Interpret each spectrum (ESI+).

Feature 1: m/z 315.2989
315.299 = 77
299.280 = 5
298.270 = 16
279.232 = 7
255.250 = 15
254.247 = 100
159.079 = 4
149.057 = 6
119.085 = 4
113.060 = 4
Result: Formula candidates: C18H39N2O2+ 0.71. The first would be C18H38N2O2 as [M+H]+. If C18H39N2O2+: fragment formulas: 254.247 C16H32NO+, 119.085 C9H11+. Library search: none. Elutes at 317 s.

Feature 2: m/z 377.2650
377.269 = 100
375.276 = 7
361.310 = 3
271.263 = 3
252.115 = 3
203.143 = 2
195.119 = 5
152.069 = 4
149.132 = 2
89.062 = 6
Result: Ion formula C21H38NaO4+; adduct and structure open. Another ion of the same compound would help confirm this. Elutes at 427 s.

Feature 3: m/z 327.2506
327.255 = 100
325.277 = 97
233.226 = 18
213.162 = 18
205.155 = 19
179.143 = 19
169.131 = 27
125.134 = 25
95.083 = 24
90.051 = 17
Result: Tentative composition C19H35O4+. This scan alone may not settle the call. Much of the strong signal is not assigned to this ion. Elutes at 429 s.

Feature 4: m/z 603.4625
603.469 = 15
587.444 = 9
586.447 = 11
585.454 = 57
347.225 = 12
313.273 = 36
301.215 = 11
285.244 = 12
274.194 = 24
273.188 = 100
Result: Tentative composition C37H63O6+. This scan alone may not settle the call. Elutes at 528 s.

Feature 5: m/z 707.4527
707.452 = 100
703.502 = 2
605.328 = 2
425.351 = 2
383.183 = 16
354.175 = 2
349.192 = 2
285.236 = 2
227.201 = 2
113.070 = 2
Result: [M+Na]+ of C34H68O13; a weak lead is CCCCCCCCCCCC(=O)OCCOCCOCCOCCOCCOCCOCCOCCOCCOCCOCCO or something close to it. Another ion of the same compound would help confirm this. Elutes at 379 s.
Annotated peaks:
707.452 = C34H68NaO13+ (precursor)
227.201 = C14H27O2+

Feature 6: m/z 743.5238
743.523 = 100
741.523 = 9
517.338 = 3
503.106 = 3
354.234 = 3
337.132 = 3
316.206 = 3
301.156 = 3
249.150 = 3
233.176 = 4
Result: No formula scored well. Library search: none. Elutes at 531 s.

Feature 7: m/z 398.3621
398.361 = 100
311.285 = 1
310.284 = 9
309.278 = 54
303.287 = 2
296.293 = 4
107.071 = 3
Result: Tentative composition C24H48NO3+. Elutes at 398 s.
Annotated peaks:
398.361 = C24H48NO3+ (precursor)
309.278 = C20H37O2+ (loss of C4H11NO)
303.287 = C18H39O3+ (loss of C6H9N)
296.293 = C19H38NO+
107.071 = C4H11O3+

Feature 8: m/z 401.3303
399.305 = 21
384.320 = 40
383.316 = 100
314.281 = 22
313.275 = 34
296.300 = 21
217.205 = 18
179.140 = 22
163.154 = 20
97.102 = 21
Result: Fragments with one fitting formula: 163.154 C6H19N4O+. No formula scored well. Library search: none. Elutes at 496 s.

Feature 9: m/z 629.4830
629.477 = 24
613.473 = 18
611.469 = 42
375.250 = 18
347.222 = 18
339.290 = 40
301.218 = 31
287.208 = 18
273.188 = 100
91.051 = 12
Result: Losses from the precursor: H2O to 611.469. No formula scored well. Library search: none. Elutes at 532 s.

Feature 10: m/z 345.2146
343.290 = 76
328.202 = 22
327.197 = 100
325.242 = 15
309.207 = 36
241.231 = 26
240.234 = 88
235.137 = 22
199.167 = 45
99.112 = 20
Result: No formula scored well. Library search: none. Elutes at 310 s.

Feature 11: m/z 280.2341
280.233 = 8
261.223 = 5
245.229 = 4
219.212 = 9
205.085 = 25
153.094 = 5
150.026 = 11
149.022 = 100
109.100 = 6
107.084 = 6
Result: Tentative composition C18H31O2+. What was isolated is the M+1 isotope of that ion. Elutes at 382 s.

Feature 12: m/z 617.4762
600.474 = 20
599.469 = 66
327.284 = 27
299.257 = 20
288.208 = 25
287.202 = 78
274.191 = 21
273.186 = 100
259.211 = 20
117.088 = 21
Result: Tentative composition C38H65O6+. This scan alone may not settle the call. Elutes at 540 s.

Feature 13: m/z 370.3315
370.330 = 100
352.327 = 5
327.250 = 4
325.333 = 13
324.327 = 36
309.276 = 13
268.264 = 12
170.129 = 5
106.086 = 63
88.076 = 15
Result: A weak lead: FA 18:1 amide of diethanolamine, C22H43NO3, [M+H]+. Elutes at 411 s.
Annotated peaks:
370.330 = C22H44NO3+ (precursor)
324.327 = C21H42NO+ (loss of CH2O2)
309.276 = C20H37O2+ (loss of C2H7NO)
268.264 = C17H34NO+
106.086 = C4H12NO2+
88.076 = C4H10NO+

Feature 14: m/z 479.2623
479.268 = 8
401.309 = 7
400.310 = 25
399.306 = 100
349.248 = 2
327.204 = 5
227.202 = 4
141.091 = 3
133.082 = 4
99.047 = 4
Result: [M+Na]+ of C21H44O8S; probably CCCCCCCCCCCCCOCCOCCOCCOCCOS(=O)(=O)O or a near isomer. Elutes at 379 s.
Possible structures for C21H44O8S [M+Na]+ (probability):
CCCCCCCCCCCCCOCCOCCOCCOCCOS(=O)(=O)O, p=0.74
other, p=0.26
Annotated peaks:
479.268 = C21H44NaO8S+ (precursor)
399.306 = C21H44NaO5+ (loss of SO3)

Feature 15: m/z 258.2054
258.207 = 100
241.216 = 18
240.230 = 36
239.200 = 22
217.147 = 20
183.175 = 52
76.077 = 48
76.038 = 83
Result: [M+H]+ of C14H27NO3; a weak lead is N-Lauroylglycine, CCCCCCCCCCCC(=O)NCC(=O)O or something close to it. Elutes at 327 s.

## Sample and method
Sample origin: Homo sapiens
MS platform: maXis
Preparation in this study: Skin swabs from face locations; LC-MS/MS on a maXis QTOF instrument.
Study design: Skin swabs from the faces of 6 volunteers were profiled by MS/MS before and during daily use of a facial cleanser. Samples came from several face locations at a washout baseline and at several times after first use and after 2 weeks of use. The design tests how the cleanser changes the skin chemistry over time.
Treatment: Colgate facial cleanser
Material: facial skin swab
Time: day 14, 88 hours after use
Study: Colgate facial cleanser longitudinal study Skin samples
